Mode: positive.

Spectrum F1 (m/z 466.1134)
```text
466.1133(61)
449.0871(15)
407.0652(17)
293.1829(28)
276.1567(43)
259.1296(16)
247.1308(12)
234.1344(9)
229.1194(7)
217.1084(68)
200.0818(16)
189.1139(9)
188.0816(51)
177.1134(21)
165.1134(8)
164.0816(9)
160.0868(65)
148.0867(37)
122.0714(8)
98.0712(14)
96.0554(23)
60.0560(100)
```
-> Losses from the precursor: NH3 to 449.0871. Low-mass fragments fit 165.1134 C8H13N4+, 160.0868 C9H10N3+, 148.0867 C8H10N3+, 122.0714 C6H8N3+, 98.0712 C4H8N3+, 96.0554 C4H6N3+. Retention 3.4 min.

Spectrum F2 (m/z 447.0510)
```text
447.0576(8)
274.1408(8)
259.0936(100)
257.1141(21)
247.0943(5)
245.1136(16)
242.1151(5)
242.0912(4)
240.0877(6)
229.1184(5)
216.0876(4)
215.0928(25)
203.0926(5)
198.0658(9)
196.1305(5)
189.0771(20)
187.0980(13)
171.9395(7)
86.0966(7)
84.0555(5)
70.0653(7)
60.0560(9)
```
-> Low-mass fragments fit 86.0966 C5H12N+, 70.0653 C4H8N+. Retention 3.4 min.

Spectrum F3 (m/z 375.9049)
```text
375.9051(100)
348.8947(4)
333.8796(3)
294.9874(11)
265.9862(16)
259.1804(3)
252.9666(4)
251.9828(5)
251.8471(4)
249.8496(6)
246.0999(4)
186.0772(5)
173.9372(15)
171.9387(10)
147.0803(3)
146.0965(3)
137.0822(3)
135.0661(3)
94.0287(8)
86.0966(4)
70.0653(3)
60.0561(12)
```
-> Losses from the precursor: HCN to 348.8947. Low-mass fragments fit 146.0965 C10H12N+, 137.0822 C6H9N4+, 135.0661 C6H7N4+, 94.0287 C5H4NO+, 86.0966 C5H12N+, 70.0653 C4H8N+. Commonly read as 86.0966 (leucine or isoleucine immonium), 70.0653 (proline immonium), though other structures fit. Retention 3.4 min.

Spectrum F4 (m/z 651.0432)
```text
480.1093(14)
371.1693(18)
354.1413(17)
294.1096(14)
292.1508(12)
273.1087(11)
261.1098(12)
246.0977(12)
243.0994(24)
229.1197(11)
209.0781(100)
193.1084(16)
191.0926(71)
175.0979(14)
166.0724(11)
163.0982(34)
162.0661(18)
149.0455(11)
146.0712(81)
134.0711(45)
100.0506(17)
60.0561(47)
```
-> Low-mass fragments fit 166.0724 C6H8N5O+, 163.0982 C8H11N4+, 149.0455 C6H5N4O+, 146.0712 C8H8N3+, 134.0711 C7H8N3+, 100.0506 C3H6N3O+. Retention 3.5 min.

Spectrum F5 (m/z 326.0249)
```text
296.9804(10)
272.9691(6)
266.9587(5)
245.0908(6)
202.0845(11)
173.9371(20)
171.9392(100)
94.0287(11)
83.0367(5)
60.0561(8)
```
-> Low-mass fragments fit 94.0287 C5H4NO+. Retention 3.5 min.

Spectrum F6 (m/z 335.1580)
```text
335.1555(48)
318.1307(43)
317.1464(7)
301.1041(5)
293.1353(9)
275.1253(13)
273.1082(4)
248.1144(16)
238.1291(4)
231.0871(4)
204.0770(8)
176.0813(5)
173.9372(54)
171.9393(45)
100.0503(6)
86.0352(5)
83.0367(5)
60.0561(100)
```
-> Losses from the precursor: NH3 to 318.1307. Low-mass fragments fit 100.0503 C3H6N3O+. Retention 3.6 min.

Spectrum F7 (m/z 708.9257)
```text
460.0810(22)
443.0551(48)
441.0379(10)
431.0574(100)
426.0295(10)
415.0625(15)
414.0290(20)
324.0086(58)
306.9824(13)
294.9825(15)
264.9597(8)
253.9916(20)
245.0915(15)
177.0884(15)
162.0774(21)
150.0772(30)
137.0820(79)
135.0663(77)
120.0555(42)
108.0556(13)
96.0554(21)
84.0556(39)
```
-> Low-mass fragments fit 162.0774 C7H8N5+, 150.0772 C6H8N5+, 137.0820 C6H9N4+, 135.0663 C6H7N4+, 120.0555 C6H6N3+, 108.0556 C5H6N3+, 96.0554 C4H6N3+, 84.0556 C3H6N3+. Retention 3.7 min.

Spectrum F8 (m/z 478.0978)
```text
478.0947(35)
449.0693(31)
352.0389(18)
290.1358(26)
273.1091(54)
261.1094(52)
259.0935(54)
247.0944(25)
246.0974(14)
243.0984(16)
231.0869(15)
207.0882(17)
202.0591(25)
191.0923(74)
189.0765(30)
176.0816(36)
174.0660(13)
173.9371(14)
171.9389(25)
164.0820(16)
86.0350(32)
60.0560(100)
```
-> No confident match or formula. Retention 3.8 min.

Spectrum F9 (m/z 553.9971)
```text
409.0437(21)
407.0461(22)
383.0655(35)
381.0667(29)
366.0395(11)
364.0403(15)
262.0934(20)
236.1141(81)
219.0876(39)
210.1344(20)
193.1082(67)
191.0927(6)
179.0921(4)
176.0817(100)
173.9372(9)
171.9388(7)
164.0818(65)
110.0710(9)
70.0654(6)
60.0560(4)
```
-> Low-mass fragments fit 110.0710 C5H8N3+, 70.0654 C4H8N+. Retention 3.8 min.

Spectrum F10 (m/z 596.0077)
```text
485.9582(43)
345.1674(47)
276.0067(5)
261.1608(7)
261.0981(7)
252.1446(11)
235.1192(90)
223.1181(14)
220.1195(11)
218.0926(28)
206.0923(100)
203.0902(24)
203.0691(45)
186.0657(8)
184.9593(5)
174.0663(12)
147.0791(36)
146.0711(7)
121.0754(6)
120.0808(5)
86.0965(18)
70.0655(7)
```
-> Low-mass fragments fit 146.0711 C8H8N3+, 120.0808 C8H10N+, 86.0965 C5H12N+, 70.0655 C4H8N+. Commonly read as 86.0965 (leucine or isoleucine immonium), though other structures fit. Retention 3.9 min.

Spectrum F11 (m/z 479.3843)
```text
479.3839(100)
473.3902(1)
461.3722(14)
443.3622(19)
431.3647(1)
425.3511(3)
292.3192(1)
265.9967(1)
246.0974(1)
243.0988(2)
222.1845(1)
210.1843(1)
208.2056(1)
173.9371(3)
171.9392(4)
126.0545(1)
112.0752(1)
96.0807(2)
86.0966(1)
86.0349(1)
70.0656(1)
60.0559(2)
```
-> Ion formula probably C28H51N2O4+. Retention 3.9 min.

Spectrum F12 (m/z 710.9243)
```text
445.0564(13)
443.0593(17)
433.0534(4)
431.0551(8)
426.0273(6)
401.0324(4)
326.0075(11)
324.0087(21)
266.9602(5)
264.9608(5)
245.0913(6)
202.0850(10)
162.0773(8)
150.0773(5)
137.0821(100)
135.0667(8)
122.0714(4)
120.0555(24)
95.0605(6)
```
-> Low-mass fragments fit 162.0773 C7H8N5+, 150.0773 C6H8N5+, 137.0821 C6H9N4+, 135.0667 C6H7N4+, 120.0555 C6H6N3+, 95.0605 C5H7N2+. Retention 3.9 min.

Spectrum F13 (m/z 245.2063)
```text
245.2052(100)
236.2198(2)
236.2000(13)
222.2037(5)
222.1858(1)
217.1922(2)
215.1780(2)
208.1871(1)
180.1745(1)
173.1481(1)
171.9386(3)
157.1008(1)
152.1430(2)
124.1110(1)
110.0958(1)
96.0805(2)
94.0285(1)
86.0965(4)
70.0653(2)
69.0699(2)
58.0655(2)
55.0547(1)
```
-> Low-mass fragments fit 86.0965 C5H12N+, 70.0653 C4H8N+, 69.0699 C5H9+, 58.0655 C3H8N+, 55.0547 C4H7+. Commonly read as 86.0965 (leucine or isoleucine immonium), though other structures fit. Retention 3.9 min.

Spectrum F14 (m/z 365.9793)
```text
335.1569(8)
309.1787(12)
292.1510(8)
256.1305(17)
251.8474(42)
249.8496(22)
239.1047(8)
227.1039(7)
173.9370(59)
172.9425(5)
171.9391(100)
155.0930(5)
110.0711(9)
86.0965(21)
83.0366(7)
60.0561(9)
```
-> Low-mass fragments fit 110.0711 C5H8N3+, 86.0965 C5H12N+. Commonly read as 86.0965 (leucine or isoleucine immonium), though other structures fit. Retention 4.0 min.

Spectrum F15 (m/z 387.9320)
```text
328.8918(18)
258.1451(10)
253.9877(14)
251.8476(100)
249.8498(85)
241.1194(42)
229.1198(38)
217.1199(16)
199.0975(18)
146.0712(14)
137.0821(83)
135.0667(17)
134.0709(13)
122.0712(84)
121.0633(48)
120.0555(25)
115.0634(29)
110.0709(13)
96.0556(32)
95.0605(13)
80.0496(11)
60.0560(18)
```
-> Low-mass fragments fit 146.0712 C8H8N3+, 137.0821 C6H9N4+, 135.0667 C6H7N4+, 134.0709 C7H8N3+, 122.0712 C6H8N3+, 120.0555 C6H6N3+, 110.0709 C5H8N3+, 96.0556 C4H6N3+, 95.0605 C5H7N2+, 80.0496 C5H6N+. Retention 4.0 min.

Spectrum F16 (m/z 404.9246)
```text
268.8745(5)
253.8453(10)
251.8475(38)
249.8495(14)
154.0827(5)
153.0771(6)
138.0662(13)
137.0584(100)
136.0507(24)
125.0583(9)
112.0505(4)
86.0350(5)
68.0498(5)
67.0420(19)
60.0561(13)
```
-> Low-mass fragments fit 153.0771 C6H9N4O+, 138.0662 C6H8N3O+. Retention 4.0 min.

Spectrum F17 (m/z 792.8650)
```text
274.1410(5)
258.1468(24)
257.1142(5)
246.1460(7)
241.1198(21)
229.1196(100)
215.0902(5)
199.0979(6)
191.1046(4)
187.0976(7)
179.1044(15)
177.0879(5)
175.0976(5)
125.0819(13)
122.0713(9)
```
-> Low-mass fragments fit 125.0819 C5H9N4+, 122.0713 C6H8N3+. Retention 4.1 min.

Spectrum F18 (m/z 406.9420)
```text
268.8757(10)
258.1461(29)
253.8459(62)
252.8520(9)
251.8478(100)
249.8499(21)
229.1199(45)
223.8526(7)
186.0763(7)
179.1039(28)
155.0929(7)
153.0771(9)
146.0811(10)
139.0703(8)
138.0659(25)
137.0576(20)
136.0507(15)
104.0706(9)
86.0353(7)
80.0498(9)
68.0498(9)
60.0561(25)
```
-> Low-mass fragments fit 155.0929 C6H11N4O+, 153.0771 C6H9N4O+, 146.0811 C6H12NO3+, 138.0659 C6H8N3O+, 104.0706 C4H10NO2+, 80.0498 C5H6N+, 68.0498 C4H6N+. Retention 4.2 min.

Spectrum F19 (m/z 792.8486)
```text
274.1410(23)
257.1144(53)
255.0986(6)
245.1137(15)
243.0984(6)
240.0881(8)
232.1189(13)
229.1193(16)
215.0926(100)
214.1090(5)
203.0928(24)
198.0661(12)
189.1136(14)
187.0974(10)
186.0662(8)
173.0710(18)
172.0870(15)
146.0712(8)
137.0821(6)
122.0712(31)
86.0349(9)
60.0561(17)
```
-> Low-mass fragments fit 172.0870 C10H10N3+, 146.0712 C8H8N3+, 137.0821 C6H9N4+, 122.0712 C6H8N3+. Retention 4.3 min.

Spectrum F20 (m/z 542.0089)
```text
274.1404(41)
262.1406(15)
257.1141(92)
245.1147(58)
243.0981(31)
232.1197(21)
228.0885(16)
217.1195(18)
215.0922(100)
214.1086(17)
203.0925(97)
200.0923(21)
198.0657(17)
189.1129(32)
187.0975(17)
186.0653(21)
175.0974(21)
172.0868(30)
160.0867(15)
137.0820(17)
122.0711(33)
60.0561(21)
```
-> Low-mass fragments fit 172.0868 C10H10N3+, 160.0867 C9H10N3+, 137.0820 C6H9N4+, 122.0711 C6H8N3+. Retention 4.3 min.

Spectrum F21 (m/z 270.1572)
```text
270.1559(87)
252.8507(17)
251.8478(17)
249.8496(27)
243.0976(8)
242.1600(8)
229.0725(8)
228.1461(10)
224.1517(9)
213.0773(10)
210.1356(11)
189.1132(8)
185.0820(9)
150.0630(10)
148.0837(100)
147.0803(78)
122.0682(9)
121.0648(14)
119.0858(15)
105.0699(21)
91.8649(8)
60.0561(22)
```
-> Composition C18H21O2+; not identified further. What was isolated is the M+1 isotope of that ion. Retention 4.3 min.

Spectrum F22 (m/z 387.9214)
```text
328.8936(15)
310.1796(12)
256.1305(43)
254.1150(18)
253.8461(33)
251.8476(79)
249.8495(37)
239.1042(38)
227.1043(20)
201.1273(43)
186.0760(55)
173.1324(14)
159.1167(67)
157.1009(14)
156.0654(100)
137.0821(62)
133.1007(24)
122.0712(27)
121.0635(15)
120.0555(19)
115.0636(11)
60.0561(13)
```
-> Low-mass fragments fit 173.1324 C13H17+, 159.1167 C12H15+, 157.1009 C12H13+, 156.0654 C7H10NO3+, 137.0821 C6H9N4+, 133.1007 C10H13+, 122.0712 C6H8N3+, 120.0555 C6H6N3+. Retention 4.4 min.

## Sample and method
Source given for the study: environmental samples
Mass spectrometer: Q Exactive
Method: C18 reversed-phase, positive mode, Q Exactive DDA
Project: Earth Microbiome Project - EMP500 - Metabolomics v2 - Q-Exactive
